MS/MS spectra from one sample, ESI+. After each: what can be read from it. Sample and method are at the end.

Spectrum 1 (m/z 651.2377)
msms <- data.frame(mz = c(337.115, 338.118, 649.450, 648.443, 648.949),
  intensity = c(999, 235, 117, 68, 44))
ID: Tentative formulas, best first: C35H39O12+ (score 0.10, explains 69%). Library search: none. tR 8.8 min.

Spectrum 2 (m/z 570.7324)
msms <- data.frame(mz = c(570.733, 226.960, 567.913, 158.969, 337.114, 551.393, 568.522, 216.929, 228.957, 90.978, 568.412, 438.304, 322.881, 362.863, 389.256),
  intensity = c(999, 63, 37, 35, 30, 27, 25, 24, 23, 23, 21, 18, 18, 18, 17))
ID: Reads as inorganic or metal-containing ion. A better scan would help confirm this. tR 9.9 min.

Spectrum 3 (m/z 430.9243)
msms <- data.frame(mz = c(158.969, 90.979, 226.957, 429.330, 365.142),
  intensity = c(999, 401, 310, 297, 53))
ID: Reads as inorganic or metal-containing ion. tR 10.4 min.

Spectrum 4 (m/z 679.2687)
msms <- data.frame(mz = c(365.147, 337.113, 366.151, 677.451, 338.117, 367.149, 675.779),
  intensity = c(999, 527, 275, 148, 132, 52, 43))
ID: Tentative formulas, best first: C37H43O12+ (score 0.14, explains 61%). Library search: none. tR 9.8 min.

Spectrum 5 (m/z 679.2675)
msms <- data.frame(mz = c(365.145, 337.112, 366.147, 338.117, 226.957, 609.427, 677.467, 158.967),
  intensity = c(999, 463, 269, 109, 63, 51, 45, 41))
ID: Tentative formulas, best first: C30H48O15P+ (score 0.09, explains 60%). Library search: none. tR 10.5 min.

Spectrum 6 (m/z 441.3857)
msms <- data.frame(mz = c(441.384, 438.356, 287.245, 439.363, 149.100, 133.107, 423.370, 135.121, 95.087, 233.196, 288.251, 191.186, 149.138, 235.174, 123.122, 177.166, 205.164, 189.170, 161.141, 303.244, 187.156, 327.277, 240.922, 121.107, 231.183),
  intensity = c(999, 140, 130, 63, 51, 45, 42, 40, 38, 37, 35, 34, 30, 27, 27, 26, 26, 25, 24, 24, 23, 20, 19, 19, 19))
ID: Fragments with one fitting formula: 149.138 C5H17N4O+, 95.087 C7H11+. No formula scored well. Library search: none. tR 8.9 min.

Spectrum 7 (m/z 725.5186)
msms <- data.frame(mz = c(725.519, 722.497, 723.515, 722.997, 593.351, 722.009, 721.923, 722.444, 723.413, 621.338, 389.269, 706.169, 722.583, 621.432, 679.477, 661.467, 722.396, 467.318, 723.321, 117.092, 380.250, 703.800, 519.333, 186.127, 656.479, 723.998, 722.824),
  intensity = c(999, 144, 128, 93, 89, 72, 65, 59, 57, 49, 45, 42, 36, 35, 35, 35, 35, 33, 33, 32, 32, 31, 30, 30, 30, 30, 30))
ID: Precursor loses C2H6O to 679.477. Fragments with one fitting formula: 117.092 C6H13O2+. No formula scored well. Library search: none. tR 9.0 min.

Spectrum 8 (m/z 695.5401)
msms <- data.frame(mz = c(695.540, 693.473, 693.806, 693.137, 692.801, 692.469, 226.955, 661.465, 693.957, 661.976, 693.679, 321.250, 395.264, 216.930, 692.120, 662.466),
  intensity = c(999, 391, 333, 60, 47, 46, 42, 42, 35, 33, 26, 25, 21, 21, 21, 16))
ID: Reads as inorganic or metal-containing ion. A better scan would help confirm this. tR 9.6 min.

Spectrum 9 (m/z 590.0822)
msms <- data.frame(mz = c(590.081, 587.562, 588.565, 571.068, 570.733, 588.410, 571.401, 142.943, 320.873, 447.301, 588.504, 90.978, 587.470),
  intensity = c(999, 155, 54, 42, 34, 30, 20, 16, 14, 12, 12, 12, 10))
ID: Reads as inorganic or metal-containing ion. tR 10.1 min.

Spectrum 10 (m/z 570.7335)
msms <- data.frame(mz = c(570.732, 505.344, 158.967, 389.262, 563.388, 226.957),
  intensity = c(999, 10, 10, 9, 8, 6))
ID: Reads as inorganic or metal-containing ion. A better scan would help confirm this. tR 10.0 min.

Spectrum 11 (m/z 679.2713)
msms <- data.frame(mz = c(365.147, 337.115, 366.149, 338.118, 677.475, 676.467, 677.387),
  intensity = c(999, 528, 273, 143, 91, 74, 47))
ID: Tentative formulas, best first: C37H43O12+ (score 0.19, explains 60%). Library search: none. tR 8.9 min.

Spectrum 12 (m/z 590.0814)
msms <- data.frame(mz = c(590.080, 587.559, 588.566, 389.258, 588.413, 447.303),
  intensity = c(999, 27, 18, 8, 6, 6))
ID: Reads as inorganic or metal-containing ion. A better scan would help confirm this. tR 10.2 min.

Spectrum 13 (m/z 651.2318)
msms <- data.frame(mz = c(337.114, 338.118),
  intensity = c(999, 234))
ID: Tentative composition C34H36N4NaO8+. tR 9.9 min.

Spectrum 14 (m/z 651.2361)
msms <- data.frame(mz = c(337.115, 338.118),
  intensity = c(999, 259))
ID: Tentative formulas, best first: C28H44O15P+ (score 0.08, explains 73%). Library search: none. tR 9.3 min.

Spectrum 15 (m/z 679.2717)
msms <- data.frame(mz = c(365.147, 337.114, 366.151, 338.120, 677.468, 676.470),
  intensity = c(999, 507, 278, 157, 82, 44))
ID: Tentative formulas, best first: C37H43O12+ (score 0.15, explains 60%). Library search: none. tR 9.0 min.

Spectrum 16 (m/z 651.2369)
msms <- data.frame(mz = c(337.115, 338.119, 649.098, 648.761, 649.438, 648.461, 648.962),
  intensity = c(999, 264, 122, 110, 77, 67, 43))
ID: Tentative formulas, best first: C35H39O12+ (score 0.13, explains 47%). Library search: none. tR 9.2 min.

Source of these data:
Sample origin: Homo sapiens
Instrument: impact
Preparation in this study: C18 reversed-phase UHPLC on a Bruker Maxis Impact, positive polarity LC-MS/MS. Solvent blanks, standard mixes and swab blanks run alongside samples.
Material: Urine
Method: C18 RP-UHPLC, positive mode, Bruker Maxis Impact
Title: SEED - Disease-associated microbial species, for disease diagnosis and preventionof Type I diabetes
